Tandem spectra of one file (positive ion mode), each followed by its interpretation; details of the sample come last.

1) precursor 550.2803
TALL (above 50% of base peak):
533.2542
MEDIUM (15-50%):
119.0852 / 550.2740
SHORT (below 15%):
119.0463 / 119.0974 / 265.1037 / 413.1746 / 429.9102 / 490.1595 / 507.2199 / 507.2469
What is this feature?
Best ion formula, uncertain: C32H40NO7+. Estimated probability 0.58. It comes off at 74 s.
Peaks: 119.0852: C9H11+; 265.1037: C21H13+; 533.2542: C32H37O7+ (NH3 lost); 550.2740: C32H40NO7+ precursor

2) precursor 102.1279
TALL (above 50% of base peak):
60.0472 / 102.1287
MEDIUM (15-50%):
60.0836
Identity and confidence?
Best ion formula, uncertain: C6H16N+. It comes off at 75 s.

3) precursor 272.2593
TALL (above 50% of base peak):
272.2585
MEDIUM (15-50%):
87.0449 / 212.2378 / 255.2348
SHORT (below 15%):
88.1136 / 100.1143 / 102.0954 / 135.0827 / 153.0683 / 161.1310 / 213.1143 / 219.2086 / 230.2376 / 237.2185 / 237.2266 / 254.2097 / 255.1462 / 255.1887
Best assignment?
C16H34NO2+; most likely C16H33NO2 as [M+H]+. No structure assigned. Estimated probability 0.73. It comes off at 75 s.
Peaks: 87.0449: C4H7O2+ (C12H27N lost); 88.1136: C5H14N+ (C11H20O2 lost); 212.2378: C14H30N+ (C2H4O2 lost); 272.2585: C16H34NO2+ precursor
Structure candidates for C16H30O2 [M+NH4]+, most likely first: 5-hexadecanolide, CCCCCCCCCCCC1CCCC(=O)O1, p=0.07; 5-Dodecyldihydro-2(3H)-furanone, CCCCCCCCCCCCC1CCC(=O)O1, p=0.04; none of these, p=0.89

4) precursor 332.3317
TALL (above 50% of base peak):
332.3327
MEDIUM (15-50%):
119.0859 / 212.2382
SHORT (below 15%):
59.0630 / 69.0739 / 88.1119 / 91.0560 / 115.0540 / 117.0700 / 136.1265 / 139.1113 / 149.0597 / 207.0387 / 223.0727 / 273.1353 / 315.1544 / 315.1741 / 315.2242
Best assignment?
[M]+ of C23H42N; a weak lead is dodecyl-[(4-ethylphenyl)methyl]-dimethylazanium, CCCCCCCCCCCC[N+](C)(C)Cc1ccc(CC)cc1 or something close to it. Estimated probability 0.54. It comes off at 75 s.
Peaks: 88.1119: C5H14N+; 117.0700: C9H9+; 119.0859: C9H11+; 212.2382: C14H30N+ (C9H12 lost); 332.3327: C23H42N+ precursor
Structure candidates for C23H42N [M]+, most likely first: dodecyl-[(4-ethylphenyl)methyl]-dimethylazanium, CCCCCCCCCCCC[N+](C)(C)Cc1ccc(CC)cc1, p=0.54; none of these, p=0.46

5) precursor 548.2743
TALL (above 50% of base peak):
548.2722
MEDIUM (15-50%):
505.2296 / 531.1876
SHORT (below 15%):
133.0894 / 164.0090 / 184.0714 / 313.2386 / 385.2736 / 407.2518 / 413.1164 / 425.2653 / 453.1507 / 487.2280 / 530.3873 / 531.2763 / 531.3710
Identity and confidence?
Best ion formula, uncertain: C27H44NNaO7P+. This scan alone may not settle the call. It comes off at 79 s.

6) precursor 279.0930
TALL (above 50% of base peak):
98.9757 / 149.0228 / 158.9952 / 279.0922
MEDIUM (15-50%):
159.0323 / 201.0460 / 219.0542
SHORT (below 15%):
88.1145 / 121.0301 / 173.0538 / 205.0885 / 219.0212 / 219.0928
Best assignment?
Likely metal adduct ion. Estimated probability 0.56. It comes off at 80 s.

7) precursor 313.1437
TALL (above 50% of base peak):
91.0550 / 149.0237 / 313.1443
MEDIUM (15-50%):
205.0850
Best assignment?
[M+H]+ of C19H20O4; probably Benzyl butyl phthalate, CCCCOC(=O)c1ccccc1C(=O)OCc1ccccc1 or a near isomer. Class: Benzene and substituted derivatives. Estimated probability 0.81. It comes off at 80 s.
Peaks: 91.0550: C7H7+; 149.0237: C8H5O3+ (C11H16O lost); 205.0850: C12H13O3+ (C7H8O lost); 313.1443: C19H21O4+ precursor
Structure candidates for C19H20O4 [M+H]+, most likely first: Benzyl butyl phthalate, CCCCOC(=O)c1ccccc1C(=O)OCc1ccccc1, p=0.45; none of these, p=0.55

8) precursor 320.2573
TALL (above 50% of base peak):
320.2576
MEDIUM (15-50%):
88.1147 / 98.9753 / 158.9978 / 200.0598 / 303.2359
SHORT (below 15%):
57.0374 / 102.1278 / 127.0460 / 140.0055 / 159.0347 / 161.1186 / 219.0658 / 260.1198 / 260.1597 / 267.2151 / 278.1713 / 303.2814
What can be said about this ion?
Best ion formula, uncertain: C20H34NO2+. It comes off at 83 s.

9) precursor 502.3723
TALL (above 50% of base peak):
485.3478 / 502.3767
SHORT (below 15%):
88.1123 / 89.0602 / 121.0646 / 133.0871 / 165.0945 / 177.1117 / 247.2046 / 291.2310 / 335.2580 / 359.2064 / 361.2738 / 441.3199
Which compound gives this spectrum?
C27H52NO7+; most likely C27H48O7 as [M+NH4]+. No structure assigned. Class: Benzene and substituted derivatives. Estimated probability 0.89. It comes off at 83 s.
Peaks: 121.0646: C8H9O+; 247.2046: C17H27O+; 359.2064: C18H31O7+ (C9H21N lost); 441.3199: C25H45O6+ (C2H7NO lost); 485.3478: C27H49O7+ (NH3 lost); 502.3767: C27H52NO7+ precursor
Structure candidates for C27H48O7 [M+NH4]+, most likely first: CCCCCCC(C)(C)c1ccc(OCCOCCOCCOCCOCCOCCO)cc1, p=0.13; CCCCCCCCCc1ccc(OCCOCCOCCOCCOCCOCCO)cc1, p=0.12; none of these, p=0.75

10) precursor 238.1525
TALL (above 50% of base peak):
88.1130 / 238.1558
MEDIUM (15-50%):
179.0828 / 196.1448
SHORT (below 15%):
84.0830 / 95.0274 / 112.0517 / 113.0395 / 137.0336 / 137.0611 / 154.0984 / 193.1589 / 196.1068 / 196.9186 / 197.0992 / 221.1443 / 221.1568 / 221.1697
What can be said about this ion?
Mass differences fit C3H6 to 196.1068. By mass alone: 88.1130 C5H14N+. It comes off at 85 s.

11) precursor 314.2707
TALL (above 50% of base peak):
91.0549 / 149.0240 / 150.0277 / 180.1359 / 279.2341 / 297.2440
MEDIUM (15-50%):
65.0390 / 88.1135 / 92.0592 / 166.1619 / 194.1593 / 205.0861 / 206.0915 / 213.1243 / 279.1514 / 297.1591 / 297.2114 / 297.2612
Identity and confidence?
Best ion formula, uncertain: C18H36NO3+. It comes off at 85 s.

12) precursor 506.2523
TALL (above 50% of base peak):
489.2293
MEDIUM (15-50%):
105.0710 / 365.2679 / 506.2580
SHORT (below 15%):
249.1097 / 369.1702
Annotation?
Best ion formula, uncertain: C30H36NO6+. Estimated probability 0.57. It comes off at 86 s.
Peaks: 105.0710: C8H9+; 369.1702: C22H25O5+ (C8H11NO lost); 489.2293: C30H33O6+ (NH3 lost); 506.2580: C30H36NO6+ precursor

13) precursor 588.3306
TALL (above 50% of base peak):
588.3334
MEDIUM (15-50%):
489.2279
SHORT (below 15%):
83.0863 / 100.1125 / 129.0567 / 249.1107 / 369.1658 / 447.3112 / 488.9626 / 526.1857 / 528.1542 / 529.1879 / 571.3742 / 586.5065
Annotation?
Tentative formulas, best first: C29H51NO9P+, score 0.13. Mass differences fit C2H8NO4P to 447.3112. By mass alone: 100.1125 C6H14N+, 83.0863 C6H11+. It comes off at 87 s.

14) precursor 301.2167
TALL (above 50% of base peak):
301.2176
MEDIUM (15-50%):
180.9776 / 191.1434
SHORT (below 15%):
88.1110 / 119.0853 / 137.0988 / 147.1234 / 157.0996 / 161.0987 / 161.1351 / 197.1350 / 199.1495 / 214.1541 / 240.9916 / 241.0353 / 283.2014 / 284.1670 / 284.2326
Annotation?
Best ion formula, uncertain: C20H29O2+. It comes off at 88 s.

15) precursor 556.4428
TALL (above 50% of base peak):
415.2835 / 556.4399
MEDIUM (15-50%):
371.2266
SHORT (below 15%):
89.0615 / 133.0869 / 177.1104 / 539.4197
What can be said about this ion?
Best ion formula, uncertain: C28H62NO9+. This scan alone may not settle the call. It comes off at 89 s.

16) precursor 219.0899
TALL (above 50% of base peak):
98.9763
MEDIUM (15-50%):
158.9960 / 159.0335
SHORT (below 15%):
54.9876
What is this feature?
Likely metal adduct ion. Estimated probability 0.71. It comes off at 90 s.

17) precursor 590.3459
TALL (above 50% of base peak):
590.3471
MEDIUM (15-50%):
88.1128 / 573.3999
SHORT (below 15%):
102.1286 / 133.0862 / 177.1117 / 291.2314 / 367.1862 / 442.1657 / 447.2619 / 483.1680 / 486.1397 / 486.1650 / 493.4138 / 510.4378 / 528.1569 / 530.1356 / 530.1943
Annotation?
By mass alone: 102.1286 C6H16N+, 88.1128 C5H14N+. It comes off at 92 s.

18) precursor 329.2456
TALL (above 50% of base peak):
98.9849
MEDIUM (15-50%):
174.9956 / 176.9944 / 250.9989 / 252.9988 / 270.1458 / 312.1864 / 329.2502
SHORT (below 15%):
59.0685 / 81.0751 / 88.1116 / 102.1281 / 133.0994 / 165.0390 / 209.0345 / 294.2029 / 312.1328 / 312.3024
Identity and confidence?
By mass alone: 102.1281 C6H16N+, 88.1116 C5H14N+. It comes off at 98 s.

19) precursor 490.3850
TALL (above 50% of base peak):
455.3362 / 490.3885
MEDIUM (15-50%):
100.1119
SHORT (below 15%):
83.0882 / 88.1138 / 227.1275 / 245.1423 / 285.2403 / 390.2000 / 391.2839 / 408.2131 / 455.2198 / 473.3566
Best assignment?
Tentative formulas, best first: C25H52N3O6+, score 0.21; C30H52NO4+, score 0.18. By mass alone: 100.1119 C6H14N+. It comes off at 99 s.

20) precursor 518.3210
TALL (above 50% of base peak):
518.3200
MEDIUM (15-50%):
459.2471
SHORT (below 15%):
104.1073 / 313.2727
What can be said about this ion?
Tentatively the lipid LPC 16:0 (C24H50NO7P, [M+Na]+). Estimated probability 0.52. It comes off at 102 s.
Peaks: 104.1073: C5H14NO+; 313.2727: C19H37O3+; 459.2471: C21H41NaO7P+ (C3H9N lost); 518.3200: C24H50NNaO7P+ precursor

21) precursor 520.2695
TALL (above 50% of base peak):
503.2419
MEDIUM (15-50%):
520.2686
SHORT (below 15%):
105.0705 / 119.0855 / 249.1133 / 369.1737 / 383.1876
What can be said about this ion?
Best ion formula, uncertain: C31H38NO6+. Estimated probability 0.58. It comes off at 102 s.
Peaks: 105.0705: C8H9+; 119.0855: C9H11+; 249.1133: C14H17O4+; 383.1876: C23H27O5+ (C8H11NO lost); 503.2419: C31H35O6+ (NH3 lost); 520.2686: C31H38NO6+ precursor

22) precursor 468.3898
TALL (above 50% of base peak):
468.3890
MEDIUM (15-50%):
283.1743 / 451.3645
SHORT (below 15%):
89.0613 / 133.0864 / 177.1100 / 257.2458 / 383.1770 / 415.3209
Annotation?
[M+NH4]+ of C24H50O7; a weak lead is Hexaethylene glycol monododecyl ether, CCCCCCCCCCCCOCCOCCOCCOCCOCCOCCO or something close to it. Class: Organooxygen compounds. Estimated probability 0.51. It comes off at 103 s.
Peaks: 257.2458: C16H33O2+; 283.1743: C12H27O7+ (C12H27N lost); 451.3645: C24H51O7+ (NH3 lost); 468.3890: C24H54NO7+ precursor
Structure candidates for C24H50O7 [M+NH4]+, most likely first: Hexaethylene glycol monododecyl ether, CCCCCCCCCCCCOCCOCCOCCOCCOCCOCCO, p=0.27; CCCCCCCCCCC(C)OCCOCCOCCOCCOCCOCCO (in silico), p=0.04; CCCCCCCC(CCCC)OCCOCCOCCOCCOCCOCCO, p=0.03; none of these, p=0.66

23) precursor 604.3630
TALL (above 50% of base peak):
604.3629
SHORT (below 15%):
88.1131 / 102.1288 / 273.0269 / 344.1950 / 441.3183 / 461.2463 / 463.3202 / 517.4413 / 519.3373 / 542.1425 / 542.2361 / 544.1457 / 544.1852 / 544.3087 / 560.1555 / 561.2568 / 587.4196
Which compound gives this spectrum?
By mass alone: 102.1288 C6H16N+, 88.1131 C5H14N+. It comes off at 105 s.

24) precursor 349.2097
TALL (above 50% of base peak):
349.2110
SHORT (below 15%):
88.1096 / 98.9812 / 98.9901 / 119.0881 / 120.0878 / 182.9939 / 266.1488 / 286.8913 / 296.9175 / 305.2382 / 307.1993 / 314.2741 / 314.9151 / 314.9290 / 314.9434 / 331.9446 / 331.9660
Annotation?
Mass differences fit C2H2O to 307.1993. It comes off at 108 s.

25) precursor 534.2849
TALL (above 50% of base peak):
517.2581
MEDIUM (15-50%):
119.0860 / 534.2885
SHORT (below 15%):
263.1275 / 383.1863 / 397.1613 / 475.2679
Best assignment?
Tentative formulas, best first: C32H40NO6+, score 0.48. Mass differences fit NH3 to 517.2581. By mass alone: 119.0860 C9H11+. It comes off at 113 s.

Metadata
Species: Mus musculus
Study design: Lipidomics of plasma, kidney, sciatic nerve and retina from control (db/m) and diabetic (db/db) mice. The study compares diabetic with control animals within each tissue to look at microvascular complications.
Enos background: +/+
Genotype: db/db
Material: retina
Health: diabetic
Study: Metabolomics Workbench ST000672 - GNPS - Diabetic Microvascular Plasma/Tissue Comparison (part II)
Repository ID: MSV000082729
